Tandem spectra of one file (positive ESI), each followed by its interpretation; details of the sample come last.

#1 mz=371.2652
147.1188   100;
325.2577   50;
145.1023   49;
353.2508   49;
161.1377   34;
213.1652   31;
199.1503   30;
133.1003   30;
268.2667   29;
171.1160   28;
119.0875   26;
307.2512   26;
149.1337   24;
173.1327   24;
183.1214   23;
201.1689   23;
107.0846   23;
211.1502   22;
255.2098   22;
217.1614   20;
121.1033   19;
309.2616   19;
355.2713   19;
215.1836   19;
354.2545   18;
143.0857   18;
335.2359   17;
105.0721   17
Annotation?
Precursor loses CH2O2 to 325.2577, CH2O2 + H2O to 307.2512. Fragments with one fitting formula: 149.1337 C11H17+. No confident formula. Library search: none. It comes off at 8.0 min.

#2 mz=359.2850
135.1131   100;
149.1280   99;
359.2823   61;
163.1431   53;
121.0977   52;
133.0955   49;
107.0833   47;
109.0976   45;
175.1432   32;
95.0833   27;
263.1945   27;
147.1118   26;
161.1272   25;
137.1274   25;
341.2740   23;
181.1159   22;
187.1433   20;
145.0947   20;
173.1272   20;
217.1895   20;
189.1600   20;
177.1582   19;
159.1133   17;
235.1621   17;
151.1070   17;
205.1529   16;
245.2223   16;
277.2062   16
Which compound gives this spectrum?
Precursor loses H2O to 341.2740. Fragments with one fitting formula: 133.0955 C5H13N2O2+. No confident formula. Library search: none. It comes off at 9.8 min.

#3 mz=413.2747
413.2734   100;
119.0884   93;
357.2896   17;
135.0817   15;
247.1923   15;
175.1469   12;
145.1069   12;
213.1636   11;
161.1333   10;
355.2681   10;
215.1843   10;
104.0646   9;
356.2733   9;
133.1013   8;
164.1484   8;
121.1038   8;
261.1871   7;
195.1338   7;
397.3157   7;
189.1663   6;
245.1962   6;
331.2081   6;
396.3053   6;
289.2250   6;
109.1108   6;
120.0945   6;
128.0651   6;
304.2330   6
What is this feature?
Ion formula probably C23H38N2NaO3+. This ion alone may not settle the call. It comes off at 8.5 min.

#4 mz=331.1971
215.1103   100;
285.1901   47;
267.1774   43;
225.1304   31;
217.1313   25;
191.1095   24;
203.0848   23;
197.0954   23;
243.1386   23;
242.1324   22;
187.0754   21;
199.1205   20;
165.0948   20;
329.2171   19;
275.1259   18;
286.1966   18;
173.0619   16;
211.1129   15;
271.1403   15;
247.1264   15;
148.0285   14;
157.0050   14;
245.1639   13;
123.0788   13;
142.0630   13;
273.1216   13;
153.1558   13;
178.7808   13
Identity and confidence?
Precursor loses CH2O2 to 285.1901. No confident formula. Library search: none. It comes off at 8.6 min.

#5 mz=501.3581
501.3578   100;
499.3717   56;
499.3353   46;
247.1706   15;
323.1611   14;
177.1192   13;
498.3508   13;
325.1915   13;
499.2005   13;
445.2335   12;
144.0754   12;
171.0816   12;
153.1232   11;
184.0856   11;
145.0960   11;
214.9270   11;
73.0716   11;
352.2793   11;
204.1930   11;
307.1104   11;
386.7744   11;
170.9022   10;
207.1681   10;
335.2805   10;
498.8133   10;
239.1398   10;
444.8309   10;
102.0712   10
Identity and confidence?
Ion formula probably C31H49O5+. This scan alone may not settle the call. Some main peaks are unassigned, so the spectrum may be mixed. It comes off at 9.0 min.

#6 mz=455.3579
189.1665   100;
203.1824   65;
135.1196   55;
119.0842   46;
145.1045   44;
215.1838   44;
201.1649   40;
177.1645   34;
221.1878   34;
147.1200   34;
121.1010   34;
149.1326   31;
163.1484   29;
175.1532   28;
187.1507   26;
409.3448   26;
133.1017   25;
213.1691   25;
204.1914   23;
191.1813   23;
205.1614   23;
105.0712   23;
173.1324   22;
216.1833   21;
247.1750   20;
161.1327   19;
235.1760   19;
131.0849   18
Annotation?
No confident formula. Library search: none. It comes off at 9.6 min.

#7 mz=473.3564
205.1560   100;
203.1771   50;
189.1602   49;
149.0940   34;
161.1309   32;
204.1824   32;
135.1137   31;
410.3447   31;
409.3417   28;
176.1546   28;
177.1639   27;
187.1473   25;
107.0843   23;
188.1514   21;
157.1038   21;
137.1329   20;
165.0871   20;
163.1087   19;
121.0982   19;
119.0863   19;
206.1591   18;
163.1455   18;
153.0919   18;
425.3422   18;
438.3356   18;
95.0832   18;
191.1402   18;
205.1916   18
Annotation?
Precursor loses CH2O2 + H2O to 409.3417. Candidate ion formulas, none certain: C25H49N2O6+ (score 0.18, explains 91%). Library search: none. It comes off at 9.7 min.

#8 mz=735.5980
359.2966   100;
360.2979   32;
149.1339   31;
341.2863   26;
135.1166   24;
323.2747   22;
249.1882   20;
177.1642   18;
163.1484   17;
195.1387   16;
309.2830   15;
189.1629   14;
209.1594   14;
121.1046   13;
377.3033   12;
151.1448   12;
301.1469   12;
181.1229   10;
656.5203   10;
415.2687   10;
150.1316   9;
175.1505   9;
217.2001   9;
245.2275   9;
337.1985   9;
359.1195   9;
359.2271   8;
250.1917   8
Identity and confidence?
Ion C48H79O5+, likely [M+H]+ of C48H78O5; structure open. This scan alone may not settle the call. Confidence 0.71. It comes off at 10.0 min.
Fragment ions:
  135.1166: C10H15+
  149.1339: C11H17+
  163.1484: C12H19+
  177.1642: C13H21+
  181.1229: C11H17O2+
  189.1629: C14H21+
  195.1387: C12H19O2+
  245.2275: C18H29+
  301.1469: C18H21O4+
  323.2747: C24H35+
  341.2863: C24H37O+
  359.2966: C24H39O2+
  377.3033: C24H41O3+
Structure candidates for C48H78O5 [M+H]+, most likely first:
  CC(CCC(=O)OC1CCC2(C)C(CCC3C2CCC2(C)C(C(C)CCC(=O)O)CCC32)C1)C1CCC2C3CCC4CC(O)CCC4(C)C3CCC12C (0.16)
  CC(CCC(=O)OC(=O)CCC(C)C1CCC2C3CCC4CC(O)CCC4(C)C3CCC12C)C1CCC2C3CCC4CC(O)CCC4(C)C3CCC12C (0.03)
  not listed (0.81)

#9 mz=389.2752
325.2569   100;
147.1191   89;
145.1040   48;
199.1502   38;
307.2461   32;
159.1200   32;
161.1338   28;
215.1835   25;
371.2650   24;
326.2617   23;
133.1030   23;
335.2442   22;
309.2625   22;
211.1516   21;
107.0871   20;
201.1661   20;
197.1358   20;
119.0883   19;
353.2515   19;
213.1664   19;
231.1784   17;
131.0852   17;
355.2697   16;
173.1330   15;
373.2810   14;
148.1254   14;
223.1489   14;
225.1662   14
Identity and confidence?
Precursor loses H2O to 371.2650, 2 H2O to 353.2515, 3 H2O to 335.2442, CH2O2 + H2O to 325.2569. Fragments with one fitting formula: 107.0871 C8H11+. No confident formula. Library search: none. It comes off at 8.2 min.

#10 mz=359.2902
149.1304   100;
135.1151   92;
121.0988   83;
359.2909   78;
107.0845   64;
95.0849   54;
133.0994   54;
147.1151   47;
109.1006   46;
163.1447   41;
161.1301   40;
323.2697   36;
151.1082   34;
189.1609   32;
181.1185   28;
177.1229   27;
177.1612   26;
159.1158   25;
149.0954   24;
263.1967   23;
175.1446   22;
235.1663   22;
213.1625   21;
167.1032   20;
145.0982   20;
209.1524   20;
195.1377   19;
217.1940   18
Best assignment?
The ion is C24H39O2+. This scan alone may not settle the call. It comes off at 9.8 min.

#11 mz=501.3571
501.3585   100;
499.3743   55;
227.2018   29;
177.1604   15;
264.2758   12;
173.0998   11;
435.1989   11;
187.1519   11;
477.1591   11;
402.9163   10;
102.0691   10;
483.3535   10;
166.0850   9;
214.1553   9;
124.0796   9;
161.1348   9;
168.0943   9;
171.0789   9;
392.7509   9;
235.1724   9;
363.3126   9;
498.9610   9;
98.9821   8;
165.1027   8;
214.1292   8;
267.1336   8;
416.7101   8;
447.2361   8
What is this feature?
Ion formula probably C31H49O5+. It comes off at 9.6 min.

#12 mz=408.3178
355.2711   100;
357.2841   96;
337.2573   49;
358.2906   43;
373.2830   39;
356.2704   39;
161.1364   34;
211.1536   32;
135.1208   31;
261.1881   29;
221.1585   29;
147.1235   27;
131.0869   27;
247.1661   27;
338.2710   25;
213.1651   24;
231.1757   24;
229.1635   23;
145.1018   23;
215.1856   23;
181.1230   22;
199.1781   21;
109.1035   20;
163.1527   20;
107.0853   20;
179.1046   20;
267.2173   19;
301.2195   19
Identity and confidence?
Precursor loses H2O + NH3 to 373.2830. Fragments with one fitting formula: 147.1235 C5H15N4O+. No confident formula. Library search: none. It comes off at 8.5 min.

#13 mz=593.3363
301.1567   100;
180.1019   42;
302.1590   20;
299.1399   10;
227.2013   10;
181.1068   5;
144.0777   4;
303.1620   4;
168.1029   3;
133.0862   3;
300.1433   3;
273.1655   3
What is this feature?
The ion is C33H45N4O6+. Likely class: Tetrapyrroles and derivatives. This scan alone may not settle the call. Confidence 0.95. It comes off at 9.6 min.
Fragment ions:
  144.0777: C5H10N3O2+
  180.1019: C10H14NO2+
  227.2013: C14H27O2+

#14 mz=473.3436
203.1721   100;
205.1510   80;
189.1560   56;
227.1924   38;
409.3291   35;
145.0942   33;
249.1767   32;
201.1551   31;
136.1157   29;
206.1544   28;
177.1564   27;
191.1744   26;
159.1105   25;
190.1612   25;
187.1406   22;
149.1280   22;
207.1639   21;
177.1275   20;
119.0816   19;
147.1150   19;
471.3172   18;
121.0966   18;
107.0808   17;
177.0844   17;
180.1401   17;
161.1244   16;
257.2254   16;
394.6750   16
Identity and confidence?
Precursor loses CH2O2 + H2O to 409.3291. No confident formula. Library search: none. It comes off at 9.7 min.

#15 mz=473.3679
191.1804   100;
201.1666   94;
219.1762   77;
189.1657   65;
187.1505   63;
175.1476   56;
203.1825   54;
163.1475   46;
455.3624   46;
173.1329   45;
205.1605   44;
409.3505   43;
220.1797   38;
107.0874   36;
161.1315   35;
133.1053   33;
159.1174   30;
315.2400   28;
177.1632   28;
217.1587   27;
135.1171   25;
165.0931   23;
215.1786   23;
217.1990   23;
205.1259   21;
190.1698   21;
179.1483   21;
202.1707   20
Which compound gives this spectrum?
Ion formula probably C30H49O4+. This ion alone may not settle the call. Confidence 0.82. It comes off at 8.9 min.
Fragment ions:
  107.0874: C8H11+
  135.1171: C10H15+
  159.1174: C12H15+
  161.1315: C12H17+
  163.1475: C12H19+
  173.1329: C13H17+
  175.1476: C13H19+
  177.1632: C13H21+
  189.1657: C14H21+
  191.1804: C14H23+
  205.1605: C14H21O+
  215.1786: C16H23+
  217.1587: C15H21O+
  219.1762: C15H23O+
  409.3505: C29H45O+

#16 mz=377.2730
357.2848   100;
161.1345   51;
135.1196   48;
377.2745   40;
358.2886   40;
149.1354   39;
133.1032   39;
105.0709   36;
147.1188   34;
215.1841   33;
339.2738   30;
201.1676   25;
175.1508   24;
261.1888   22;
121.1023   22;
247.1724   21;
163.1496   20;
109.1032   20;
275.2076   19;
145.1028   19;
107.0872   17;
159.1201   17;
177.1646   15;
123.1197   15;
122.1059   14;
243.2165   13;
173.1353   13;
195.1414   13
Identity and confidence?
Ion formula probably C23H37O4+. This scan alone may not settle the call. Some main peaks are unassigned, so the spectrum may be mixed. It comes off at 8.5 min.

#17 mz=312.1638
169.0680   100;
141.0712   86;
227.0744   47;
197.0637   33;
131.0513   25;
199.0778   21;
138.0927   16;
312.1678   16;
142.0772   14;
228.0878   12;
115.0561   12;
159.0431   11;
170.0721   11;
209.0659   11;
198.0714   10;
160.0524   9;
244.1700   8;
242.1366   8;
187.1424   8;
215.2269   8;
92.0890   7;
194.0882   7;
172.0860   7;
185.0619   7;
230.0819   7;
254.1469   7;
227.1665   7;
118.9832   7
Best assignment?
Ion formula probably C16H26NO3S+. Confidence 0.63. It comes off at 8.5 min.
Fragment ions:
  131.0513: C6H11OS+
  138.0927: C8H12NO+
  141.0712: C11H9+
  159.0431: C10H7O2+
  169.0680: C9H13OS+
  185.0619: C9H13O2S+
  197.0637: C10H13O2S+
  199.0778: C10H15O2S+
  227.0744: C11H15O3S+
  230.0819: C10H16NO3S+
  244.1700: C16H22NO+

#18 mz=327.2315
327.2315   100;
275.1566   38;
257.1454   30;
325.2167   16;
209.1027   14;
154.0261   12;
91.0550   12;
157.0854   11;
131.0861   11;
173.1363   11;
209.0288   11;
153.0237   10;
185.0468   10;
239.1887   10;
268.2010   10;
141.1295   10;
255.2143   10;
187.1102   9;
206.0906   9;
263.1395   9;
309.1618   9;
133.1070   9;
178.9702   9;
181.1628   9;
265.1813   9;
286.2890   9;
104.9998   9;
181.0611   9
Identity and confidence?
Ion formula probably C22H31O2+. This scan alone may not settle the call. Some main peaks are unassigned, so the spectrum may be mixed. It comes off at 9.9 min.

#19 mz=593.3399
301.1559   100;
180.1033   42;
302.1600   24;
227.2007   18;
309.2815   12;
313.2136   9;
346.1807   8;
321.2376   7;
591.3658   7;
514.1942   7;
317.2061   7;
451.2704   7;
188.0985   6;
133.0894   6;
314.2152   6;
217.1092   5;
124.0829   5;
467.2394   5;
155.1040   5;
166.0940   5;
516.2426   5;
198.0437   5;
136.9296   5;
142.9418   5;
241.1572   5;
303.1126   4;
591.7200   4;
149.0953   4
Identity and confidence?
Ion C33H45N4O6+, likely [M+H]+ of C33H44N4O6; structure open. This scan alone may not settle the call. Confidence 0.72. It comes off at 9.9 min.
Fragment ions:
  149.0953: C10H13O+
  180.1033: C10H14NO2+
  227.2007: C14H27O2+
  303.1126: C19H15N2O2+
  309.2815: C20H37O2+
  314.2152: C20H28NO2+
  317.2061: C15H29N2O5+
  321.2376: C15H33N2O5+
  346.1807: C23H24NO2+
  467.2394: C28H35O6+
Structure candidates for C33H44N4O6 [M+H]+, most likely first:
  CCC1=C(C)C(Cc2[nH]c(Cc3[nH]c(CC4NC(=O)C(C)C4CC)c(C)c3CCC(=O)O)c(CCC(=O)O)c2C)=NC1=O (0.24)
  CCC1=C(C)C(Cc2[nH]c(Cc3[nH]c(CC4NC(=O)C(CC)=C4C)c(C)c3CCC(=O)O)c(CCC(=O)O)c2C)NC1=O (0.04)
  not listed (0.72)

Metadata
Species: Homo sapiens
Acquired on: maXis
Study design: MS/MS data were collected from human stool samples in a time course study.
Method: maXis instrument, MS/MS
Material: stool
Title: Human Stool Study from Human Stool
Tags: Human, Time Course, Stool
Repository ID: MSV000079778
